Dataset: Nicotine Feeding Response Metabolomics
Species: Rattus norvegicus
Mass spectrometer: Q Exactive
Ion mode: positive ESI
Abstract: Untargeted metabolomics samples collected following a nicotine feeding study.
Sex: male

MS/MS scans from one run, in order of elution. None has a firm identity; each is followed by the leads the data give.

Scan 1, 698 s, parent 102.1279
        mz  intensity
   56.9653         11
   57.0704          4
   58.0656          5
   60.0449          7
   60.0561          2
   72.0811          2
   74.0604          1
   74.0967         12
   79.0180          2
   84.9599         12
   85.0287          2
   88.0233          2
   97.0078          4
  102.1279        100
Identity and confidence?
Likely formula C6H15N ([M+H]+, ion C6H16N+).

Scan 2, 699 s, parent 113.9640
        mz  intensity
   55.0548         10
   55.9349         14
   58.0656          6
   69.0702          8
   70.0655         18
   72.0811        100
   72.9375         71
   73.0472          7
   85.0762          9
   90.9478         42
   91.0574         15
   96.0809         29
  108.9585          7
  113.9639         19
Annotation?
Likely iron adduct ion: FeC2H4NO+. A better scan would help confirm this.

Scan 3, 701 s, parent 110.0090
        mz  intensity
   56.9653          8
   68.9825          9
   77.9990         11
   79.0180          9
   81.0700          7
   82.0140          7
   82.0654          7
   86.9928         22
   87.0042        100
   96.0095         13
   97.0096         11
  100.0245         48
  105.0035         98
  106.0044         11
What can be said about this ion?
Likely magnesium adduct ion: MgC3H4NO2+.

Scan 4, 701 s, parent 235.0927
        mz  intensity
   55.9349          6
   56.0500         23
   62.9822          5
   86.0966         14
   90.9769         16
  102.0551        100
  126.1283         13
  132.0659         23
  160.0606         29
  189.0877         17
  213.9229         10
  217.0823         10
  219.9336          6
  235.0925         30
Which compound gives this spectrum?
Likely Ethylenediaminetriacetic acid, O=C(O)CNCCN(CC(=O)O)CC(=O)O (C8H14N2O6, [M+H]+).
Ranked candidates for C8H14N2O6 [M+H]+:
- 0.74 Ethylenediaminetriacetic acid, O=C(O)CNCCN(CC(=O)O)CC(=O)O
- 0.26 none of these
Fragment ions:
- 56.0500 C3H6N+
- 86.0966 C5H12N+
- 102.0551 C4H8NO2+
- 132.0659 C5H10NO3+
- 160.0606 C6H10NO4+
- 189.0877 C7H13N2O4+
- 217.0823 C8H13N2O5+
- 235.0925 C8H15N2O6+ (precursor)

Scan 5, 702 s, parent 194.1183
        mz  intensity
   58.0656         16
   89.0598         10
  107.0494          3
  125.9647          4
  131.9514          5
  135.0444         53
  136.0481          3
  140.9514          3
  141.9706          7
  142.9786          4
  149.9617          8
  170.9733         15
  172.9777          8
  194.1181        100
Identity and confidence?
Best ion formula, uncertain: C11H16NO2+.
Ranked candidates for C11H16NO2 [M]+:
- 0.29 (3-carboxyphenyl)methyl-trimethylazanium, C[N+](C)(C)Cc1cccc(C(=O)O)c1
- 0.05 (4-carboxyphenyl)methyl-trimethylazanium, C[N+](C)(C)Cc1ccc(C(=O)O)cc1
- 0.66 none of these
Fragment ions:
- 58.0656 C3H8N+
- 107.0494 C7H7O+
- 135.0444 C8H7O2+
- 194.1181 C11H16NO2+ (precursor)

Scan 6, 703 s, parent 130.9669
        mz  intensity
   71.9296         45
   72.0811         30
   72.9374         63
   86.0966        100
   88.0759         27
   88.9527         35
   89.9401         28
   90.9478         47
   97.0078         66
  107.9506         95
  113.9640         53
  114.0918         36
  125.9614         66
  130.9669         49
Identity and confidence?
Likely iron adduct ion: FeC2H5NO2+.

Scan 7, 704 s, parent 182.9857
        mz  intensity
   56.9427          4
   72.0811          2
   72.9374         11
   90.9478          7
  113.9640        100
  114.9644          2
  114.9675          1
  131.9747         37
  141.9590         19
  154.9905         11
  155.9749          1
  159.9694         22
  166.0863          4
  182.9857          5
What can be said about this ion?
Reads as inorganic or metal-containing ion.

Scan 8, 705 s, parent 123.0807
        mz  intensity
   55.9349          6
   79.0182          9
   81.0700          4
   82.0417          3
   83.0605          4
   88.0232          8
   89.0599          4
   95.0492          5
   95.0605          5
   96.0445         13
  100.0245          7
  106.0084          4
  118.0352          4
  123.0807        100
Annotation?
Best ion formula, uncertain: C8H11O+. A better scan would help confirm this.
